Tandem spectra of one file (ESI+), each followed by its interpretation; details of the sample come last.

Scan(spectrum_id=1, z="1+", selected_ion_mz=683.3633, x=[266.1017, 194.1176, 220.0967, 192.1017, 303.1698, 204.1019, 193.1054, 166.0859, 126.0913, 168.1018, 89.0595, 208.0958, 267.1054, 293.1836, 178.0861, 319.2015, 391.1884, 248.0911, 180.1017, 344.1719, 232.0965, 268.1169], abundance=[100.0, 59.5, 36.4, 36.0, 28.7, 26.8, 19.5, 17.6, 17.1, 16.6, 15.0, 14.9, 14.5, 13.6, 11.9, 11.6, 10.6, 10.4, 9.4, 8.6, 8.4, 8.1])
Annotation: Fragments with one fitting formula: 126.0913 C7H12NO+, 89.0595 C4H9O2+. Commonly read as 89.0595 (polyethylene glycol unit), though other structures fit. Elutes at 258 s.

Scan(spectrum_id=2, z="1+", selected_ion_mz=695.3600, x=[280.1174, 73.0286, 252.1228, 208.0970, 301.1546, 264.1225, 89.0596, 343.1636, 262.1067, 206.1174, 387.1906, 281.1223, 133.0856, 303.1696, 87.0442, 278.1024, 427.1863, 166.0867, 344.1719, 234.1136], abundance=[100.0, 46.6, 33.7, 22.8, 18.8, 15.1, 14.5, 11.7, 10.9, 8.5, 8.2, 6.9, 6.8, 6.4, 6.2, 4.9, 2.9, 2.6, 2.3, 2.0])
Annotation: Fragments with one fitting formula: 89.0596 C4H9O2+, 87.0442 C4H7O2+, 73.0286 C3H5O2+. Elutes at 261 s.

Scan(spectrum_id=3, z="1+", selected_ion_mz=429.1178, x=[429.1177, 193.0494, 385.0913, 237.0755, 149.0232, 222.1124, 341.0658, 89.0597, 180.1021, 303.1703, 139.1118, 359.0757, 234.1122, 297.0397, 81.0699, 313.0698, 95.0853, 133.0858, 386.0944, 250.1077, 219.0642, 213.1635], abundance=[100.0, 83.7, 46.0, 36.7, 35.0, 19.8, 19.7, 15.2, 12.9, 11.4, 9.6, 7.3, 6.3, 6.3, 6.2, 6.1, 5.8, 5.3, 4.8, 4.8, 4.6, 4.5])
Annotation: Fragment formulas: 385.0913 C20H17O8+, 237.0755 C12H13O5+, 193.0494 C10H9O4+. C22H21O9+; most likely C22H20O9 as [M+H]+. No structure assigned. Elutes at 267 s.
Candidates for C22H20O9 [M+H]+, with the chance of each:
- O=C1OCCOCCOC(=O)c2ccc(cc2)C(=O)OCCOC(=O)c2ccc1cc2, p=0.30
- O=C1OCCOCCOC(=O)c2cccc(c2)C(=O)OCCOC(=O)c2cccc1c2, p=0.14
- O=C1OCCOCCOC(=O)c2ccccc2C(=O)OCCOC(=O)c2ccccc21, p=0.09
- other, p=0.47

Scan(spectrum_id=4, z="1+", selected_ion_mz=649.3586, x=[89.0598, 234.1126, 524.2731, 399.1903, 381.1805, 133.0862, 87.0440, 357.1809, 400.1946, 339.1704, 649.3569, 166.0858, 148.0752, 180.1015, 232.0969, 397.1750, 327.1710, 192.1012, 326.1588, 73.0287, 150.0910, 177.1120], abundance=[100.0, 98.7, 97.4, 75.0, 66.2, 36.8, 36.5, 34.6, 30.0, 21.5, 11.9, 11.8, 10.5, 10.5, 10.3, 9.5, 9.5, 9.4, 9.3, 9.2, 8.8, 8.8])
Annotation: Fragments with one fitting formula: 148.0752 C9H10NO+, 89.0598 C4H9O2+, 87.0440 C4H7O2+. Commonly read as 89.0598 (polyethylene glycol unit), though other structures fit. Elutes at 272 s.

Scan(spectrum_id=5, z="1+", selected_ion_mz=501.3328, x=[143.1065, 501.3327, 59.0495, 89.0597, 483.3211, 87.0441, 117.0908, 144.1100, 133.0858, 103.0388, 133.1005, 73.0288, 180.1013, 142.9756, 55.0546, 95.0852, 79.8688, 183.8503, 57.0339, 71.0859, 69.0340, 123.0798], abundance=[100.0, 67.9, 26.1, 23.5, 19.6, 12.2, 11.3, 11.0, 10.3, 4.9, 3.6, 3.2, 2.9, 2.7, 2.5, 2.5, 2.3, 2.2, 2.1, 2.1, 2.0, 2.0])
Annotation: Fragments with one fitting formula: 143.1065 C8H15O2+, 89.0597 C4H9O2+, 59.0495 C3H7O+. Commonly read as 89.0597 (polyethylene glycol unit), though other structures fit. Elutes at 270 s.

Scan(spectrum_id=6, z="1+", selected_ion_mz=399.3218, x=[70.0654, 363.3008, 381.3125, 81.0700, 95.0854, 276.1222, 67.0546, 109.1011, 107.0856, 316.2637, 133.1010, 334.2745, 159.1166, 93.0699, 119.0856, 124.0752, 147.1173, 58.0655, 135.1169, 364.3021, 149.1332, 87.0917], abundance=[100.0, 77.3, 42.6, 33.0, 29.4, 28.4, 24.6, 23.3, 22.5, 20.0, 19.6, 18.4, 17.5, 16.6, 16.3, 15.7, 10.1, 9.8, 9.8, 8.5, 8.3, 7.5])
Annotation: Losses from the precursor: H2O to 381.3125, 2 H2O to 363.3008. Peaks explained: 363.3008 C22H39N2O2+, 70.0654 C4H8N+. C22H43N2O4+; most likely C22H42N2O4 as [M+H]+. No structure assigned. Elutes at 272 s.

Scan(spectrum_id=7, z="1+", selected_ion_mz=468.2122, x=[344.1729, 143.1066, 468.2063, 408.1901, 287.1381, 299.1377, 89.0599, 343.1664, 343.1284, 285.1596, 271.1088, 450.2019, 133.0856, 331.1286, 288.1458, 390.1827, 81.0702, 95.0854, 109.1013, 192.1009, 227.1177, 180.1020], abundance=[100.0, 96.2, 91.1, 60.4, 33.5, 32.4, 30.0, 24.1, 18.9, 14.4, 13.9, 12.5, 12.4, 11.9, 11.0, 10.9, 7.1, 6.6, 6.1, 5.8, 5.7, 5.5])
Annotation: Losses from the precursor: H2O to 450.2019. Fragments with one fitting formula: 143.1066 C8H15O2+, 89.0599 C4H9O2+, 81.0702 C6H9+. Commonly read as 89.0599 (polyethylene glycol unit), though other structures fit. Elutes at 266 s.

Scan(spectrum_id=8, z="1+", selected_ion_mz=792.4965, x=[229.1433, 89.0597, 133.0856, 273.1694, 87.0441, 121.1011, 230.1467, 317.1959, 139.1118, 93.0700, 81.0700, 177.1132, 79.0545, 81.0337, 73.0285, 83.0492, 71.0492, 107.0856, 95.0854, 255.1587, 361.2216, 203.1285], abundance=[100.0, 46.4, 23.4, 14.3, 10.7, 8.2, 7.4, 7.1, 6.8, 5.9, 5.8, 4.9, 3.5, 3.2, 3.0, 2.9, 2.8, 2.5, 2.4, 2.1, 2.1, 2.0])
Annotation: Fragments: 317.1959 C16H29O6+, 273.1694 C14H25O5+, 229.1433 C12H21O4+, 121.1011 C9H13+, 89.0597 C4H9O2+, 87.0441 C4H7O2+. C36H74NO17+; most likely C36H70O17 as [M+NH4]+. No structure assigned. Elutes at 268 s.
Candidates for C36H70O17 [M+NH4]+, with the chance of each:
- O=C(O)CCCCCCCCC(=O)OCCOCCOCCOCCOCCOCCOCCOCCOCCOCCOCCOCCOCCO (in silico), p=0.10
- other, p=0.90

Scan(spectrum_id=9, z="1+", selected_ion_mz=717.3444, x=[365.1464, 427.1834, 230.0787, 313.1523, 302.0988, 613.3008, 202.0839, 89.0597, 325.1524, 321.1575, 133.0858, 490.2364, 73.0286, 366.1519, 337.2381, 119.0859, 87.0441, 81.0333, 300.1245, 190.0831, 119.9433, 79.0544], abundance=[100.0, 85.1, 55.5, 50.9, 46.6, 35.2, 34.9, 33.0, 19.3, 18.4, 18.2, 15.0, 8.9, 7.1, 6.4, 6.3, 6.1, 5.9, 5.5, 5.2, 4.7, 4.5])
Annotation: Fragments with one fitting formula: 119.0859 C9H11+, 89.0597 C4H9O2+, 73.0286 C3H5O2+. Commonly read as 89.0597 (polyethylene glycol unit), though other structures fit. Elutes at 270 s.

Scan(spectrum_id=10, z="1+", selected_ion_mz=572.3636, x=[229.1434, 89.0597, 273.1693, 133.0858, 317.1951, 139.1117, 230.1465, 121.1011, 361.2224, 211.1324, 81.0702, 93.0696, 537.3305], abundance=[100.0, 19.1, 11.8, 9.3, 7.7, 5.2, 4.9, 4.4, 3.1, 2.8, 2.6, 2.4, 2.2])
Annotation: Assigned ions: 273.1693 C14H25O5+, 229.1434 C12H21O4+, 139.1117 C9H15O+, 89.0597 C4H9O2+. [M+NH4]+ of C26H50O12; best candidate, uncertain: O=C(CCCCCCCCC(=O)OCCOCCOCCOCCO)OCCOCCOCCOCCO. Elutes at 258 s.
Candidates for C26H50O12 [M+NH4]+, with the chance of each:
- O=C(CCCCCCCCC(=O)OCCOCCOCCOCCO)OCCOCCOCCOCCO, p=0.67
- other, p=0.33

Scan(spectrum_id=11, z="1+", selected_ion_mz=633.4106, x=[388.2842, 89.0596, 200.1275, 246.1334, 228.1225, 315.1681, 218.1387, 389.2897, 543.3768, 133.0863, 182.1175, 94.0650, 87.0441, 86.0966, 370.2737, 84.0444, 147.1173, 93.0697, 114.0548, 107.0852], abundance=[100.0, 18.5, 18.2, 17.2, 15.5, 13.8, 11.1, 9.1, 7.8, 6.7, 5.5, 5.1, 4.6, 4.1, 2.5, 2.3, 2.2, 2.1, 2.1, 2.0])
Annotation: Fragments with one fitting formula: 94.0650 C6H8N+, 89.0596 C4H9O2+. Commonly read as 89.0596 (polyethylene glycol unit), though other structures fit. Ranked ion formulas (unconfirmed): C35H57N2O8+ 0.24. Elutes at 273 s.

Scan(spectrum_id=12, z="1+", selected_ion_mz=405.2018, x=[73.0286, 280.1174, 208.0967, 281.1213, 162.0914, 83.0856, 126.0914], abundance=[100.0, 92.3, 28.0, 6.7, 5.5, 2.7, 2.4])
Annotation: Ranked ion formulas (unconfirmed): C21H29N2O6+ 0.63. If C21H29N2O6+: peaks explained: 280.1174 C14H18NO5+, 73.0286 C3H5O2+. Elutes at 266 s.

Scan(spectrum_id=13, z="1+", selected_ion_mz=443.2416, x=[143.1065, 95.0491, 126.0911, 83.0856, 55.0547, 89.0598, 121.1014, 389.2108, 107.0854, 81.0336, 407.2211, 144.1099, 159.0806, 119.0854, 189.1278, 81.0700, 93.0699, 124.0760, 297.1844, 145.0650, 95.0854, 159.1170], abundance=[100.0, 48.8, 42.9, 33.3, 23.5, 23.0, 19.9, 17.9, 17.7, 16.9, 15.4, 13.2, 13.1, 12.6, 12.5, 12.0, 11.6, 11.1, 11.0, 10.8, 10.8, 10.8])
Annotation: Losses from the precursor: 2 H2O to 407.2211, 3 H2O to 389.2108, C6H10O4 to 297.1844. Fragments: 143.1065 C8H15O2+, 95.0491 C6H7O+. Best ion formula, uncertain: C26H35O6+. Elutes at 269 s.

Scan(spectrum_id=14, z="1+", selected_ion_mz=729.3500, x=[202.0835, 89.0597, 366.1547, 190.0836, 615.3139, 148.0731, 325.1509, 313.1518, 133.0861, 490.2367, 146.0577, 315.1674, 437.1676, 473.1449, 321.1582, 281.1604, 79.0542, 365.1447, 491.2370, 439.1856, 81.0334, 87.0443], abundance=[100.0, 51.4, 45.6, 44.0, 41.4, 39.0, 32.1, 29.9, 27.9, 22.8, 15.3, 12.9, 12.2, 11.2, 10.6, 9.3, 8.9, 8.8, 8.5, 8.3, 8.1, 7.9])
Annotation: Fragments with one fitting formula: 89.0597 C4H9O2+, 81.0334 C5H5O+, 79.0542 C6H7+. Commonly read as 89.0597 (polyethylene glycol unit), though other structures fit. Elutes at 273 s.

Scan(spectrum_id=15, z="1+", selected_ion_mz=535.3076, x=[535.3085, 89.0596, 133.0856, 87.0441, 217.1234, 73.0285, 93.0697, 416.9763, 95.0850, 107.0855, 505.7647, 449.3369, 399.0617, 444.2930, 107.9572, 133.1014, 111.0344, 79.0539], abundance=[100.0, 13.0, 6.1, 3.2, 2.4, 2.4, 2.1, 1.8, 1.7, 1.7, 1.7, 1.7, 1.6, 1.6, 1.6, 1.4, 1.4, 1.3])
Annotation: [M+Na]+ of C24H48O11; best candidate, uncertain: CCCCCC(=O)OCCOCCOCCOCCOCCOCCOCCOCCOCCO. Another ion of the same compound would help confirm this. Elutes at 272 s.

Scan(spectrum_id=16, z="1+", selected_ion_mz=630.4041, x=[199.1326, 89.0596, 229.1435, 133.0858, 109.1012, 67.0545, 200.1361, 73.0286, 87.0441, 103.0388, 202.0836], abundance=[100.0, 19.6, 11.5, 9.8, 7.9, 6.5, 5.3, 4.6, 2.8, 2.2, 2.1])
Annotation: Best ion formula, uncertain: C29H60NO13+. Elutes at 262 s.

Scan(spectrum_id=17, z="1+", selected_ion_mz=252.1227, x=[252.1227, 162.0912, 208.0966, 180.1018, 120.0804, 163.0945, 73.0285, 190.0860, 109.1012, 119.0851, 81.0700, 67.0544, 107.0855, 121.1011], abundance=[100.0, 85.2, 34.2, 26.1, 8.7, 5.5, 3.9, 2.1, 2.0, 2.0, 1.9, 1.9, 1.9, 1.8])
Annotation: Losses from the precursor: C5H8O4 to 120.0804. C13H18NO4+; most likely C13H17NO4 as [M+H]+. No structure assigned. Elutes at 265 s.

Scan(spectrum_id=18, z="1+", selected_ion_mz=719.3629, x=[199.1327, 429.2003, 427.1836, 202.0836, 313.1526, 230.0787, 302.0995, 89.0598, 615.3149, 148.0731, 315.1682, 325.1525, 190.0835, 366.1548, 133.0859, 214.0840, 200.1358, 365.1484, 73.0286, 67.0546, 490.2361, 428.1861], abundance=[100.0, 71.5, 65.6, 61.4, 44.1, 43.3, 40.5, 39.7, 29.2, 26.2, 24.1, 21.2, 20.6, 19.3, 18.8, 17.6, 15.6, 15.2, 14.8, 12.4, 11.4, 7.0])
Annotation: Fragments with one fitting formula: 89.0598 C4H9O2+, 73.0286 C3H5O2+, 67.0546 C5H7+. Commonly read as 89.0598 (polyethylene glycol unit), though other structures fit. Elutes at 269 s.

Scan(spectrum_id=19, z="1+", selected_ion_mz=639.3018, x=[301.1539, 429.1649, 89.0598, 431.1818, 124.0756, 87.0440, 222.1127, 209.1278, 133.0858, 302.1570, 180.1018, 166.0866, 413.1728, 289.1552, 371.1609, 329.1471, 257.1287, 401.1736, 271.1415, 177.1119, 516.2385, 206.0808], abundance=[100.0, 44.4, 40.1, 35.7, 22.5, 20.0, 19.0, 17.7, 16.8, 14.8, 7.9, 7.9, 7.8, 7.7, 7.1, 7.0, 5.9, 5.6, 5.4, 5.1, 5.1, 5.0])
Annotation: Fragments with one fitting formula: 124.0756 C7H10NO+, 89.0598 C4H9O2+, 87.0440 C4H7O2+. Commonly read as 89.0598 (polyethylene glycol unit), though other structures fit. Elutes at 274 s.

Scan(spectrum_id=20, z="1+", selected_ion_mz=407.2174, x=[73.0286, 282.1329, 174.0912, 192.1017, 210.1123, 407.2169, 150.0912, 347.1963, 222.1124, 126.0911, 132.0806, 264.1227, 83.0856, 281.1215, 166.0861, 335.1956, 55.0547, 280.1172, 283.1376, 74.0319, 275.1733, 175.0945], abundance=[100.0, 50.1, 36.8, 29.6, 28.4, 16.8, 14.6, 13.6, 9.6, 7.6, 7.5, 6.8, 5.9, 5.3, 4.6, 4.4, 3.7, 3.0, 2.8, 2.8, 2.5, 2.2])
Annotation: Losses from the precursor: C2H4O2 to 347.1963. Fragment formulas: 282.1329 C14H20NO5+, 210.1123 C11H16NO3+, 192.1017 C11H14NO2+, 174.0912 C11H12NO+, 150.0912 C9H12NO+, 73.0286 C3H5O2+. Best ion formula, uncertain: C21H31N2O6+. Elutes at 262 s.

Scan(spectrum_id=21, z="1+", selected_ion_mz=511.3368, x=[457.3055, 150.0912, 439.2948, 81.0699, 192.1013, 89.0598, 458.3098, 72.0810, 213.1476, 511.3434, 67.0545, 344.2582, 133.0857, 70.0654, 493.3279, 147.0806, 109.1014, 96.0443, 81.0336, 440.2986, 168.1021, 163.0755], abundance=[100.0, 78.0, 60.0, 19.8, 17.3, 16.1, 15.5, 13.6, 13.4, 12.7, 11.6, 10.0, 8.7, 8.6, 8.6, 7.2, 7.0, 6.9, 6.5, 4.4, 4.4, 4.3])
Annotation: Losses from the precursor: 3 H2O to 457.3055. Peaks explained: 457.3055 C27H41N2O4+, 439.2948 C27H39N2O3+, 192.1013 C11H14NO2+, 150.0912 C9H12NO+, 81.0699 C6H9+, 72.0810 C4H10N+. Best ion formula, uncertain: C27H47N2O7+. Elutes at 272 s.

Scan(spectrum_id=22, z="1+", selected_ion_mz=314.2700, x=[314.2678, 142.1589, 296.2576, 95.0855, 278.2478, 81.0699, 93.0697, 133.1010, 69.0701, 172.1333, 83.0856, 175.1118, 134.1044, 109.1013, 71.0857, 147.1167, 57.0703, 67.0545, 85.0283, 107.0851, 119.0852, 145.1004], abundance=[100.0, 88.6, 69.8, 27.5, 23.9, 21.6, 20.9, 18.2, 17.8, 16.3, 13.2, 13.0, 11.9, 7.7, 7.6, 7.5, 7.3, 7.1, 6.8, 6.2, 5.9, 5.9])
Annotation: Peaks explained: 296.2576 C18H34NO2+, 278.2478 C18H32NO+, 142.1589 C9H20N+, 95.0855 C7H11+, 93.0697 C7H9+, 81.0699 C6H9+. C18H36NO3+; most likely C18H35NO3 as [M+H]+. No structure assigned. Elutes at 273 s.

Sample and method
Species: Homo sapiens
MS platform: Q Exactive
Preparation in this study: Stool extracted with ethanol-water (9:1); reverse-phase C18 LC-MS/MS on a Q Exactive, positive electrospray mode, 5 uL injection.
Sample: extract: ethanol-water (9:1); time: visit 1; material: stool; method: C18 reverse phase, positive mode, Q Exactive; treatment: baseline (normal sleep)
Dataset: ONR Primary - Stool
Keywords: metabolomics, GNPS, Humans, Sleep
